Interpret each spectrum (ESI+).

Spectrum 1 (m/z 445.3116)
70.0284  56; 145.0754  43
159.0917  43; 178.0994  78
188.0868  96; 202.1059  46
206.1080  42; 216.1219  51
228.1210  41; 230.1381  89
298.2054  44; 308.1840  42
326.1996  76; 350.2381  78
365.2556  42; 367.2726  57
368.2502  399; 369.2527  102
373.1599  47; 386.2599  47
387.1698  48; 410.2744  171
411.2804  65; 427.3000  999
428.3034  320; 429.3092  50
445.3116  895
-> Precursor loses H2O to 427.3000, H2O + NH3 to 410.2744. Low-mass fragments fit 70.0284 C3H4NO+. Observed at 2.0 min.

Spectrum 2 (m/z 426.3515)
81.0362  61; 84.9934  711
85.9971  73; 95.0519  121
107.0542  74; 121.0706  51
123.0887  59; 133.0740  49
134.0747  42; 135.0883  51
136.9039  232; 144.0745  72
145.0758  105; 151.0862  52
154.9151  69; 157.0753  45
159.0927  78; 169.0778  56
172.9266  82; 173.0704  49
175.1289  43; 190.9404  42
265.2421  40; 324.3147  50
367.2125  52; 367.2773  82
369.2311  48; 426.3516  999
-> Precursor loses C3H9N to 367.2773. Low-mass fragments fit 151.0862 C8H11N2O+, 145.0758 C9H9N2+. Observed at 6.1 min.

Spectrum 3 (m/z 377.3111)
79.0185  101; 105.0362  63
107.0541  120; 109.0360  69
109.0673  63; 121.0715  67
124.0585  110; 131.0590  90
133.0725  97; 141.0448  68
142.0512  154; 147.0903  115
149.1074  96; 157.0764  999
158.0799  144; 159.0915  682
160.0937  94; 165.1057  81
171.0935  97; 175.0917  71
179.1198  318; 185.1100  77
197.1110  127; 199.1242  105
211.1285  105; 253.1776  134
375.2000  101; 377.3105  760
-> Low-mass fragments fit 157.0764 C10H9N2+, 149.1074 C9H13N2+, 141.0448 C9H5N2+. Observed at 8.3 min.

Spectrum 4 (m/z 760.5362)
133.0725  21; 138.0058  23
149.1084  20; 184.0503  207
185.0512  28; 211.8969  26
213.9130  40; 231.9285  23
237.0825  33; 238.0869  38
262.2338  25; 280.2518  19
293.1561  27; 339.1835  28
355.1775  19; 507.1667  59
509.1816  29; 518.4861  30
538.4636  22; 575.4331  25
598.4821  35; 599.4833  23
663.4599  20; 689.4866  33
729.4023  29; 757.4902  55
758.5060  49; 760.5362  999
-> Precursor loses C6H10O5 to 598.4821. Observed at 9.1 min.

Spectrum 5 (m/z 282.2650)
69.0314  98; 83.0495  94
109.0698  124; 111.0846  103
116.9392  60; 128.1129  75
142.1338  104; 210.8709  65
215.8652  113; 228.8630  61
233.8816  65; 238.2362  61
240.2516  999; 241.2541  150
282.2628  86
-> Low-mass fragments fit 142.1338 C7H16N3+. Observed at 11.6 min.

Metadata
Organism or sample type: Sarcophyton trocheliophorum
Instrument: maXis
Study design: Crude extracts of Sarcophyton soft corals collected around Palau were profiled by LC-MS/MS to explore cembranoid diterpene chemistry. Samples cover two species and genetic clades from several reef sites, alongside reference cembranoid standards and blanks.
Sample: extract: dichloromethane-methanol (1:1); latitude and longitude as deposited: 7.70 N, 134.56 E; method: C18 reverse phase, ESI positive, maXis; material: soft coral crude extract
Title: Sarcophyton coral samples from Palau
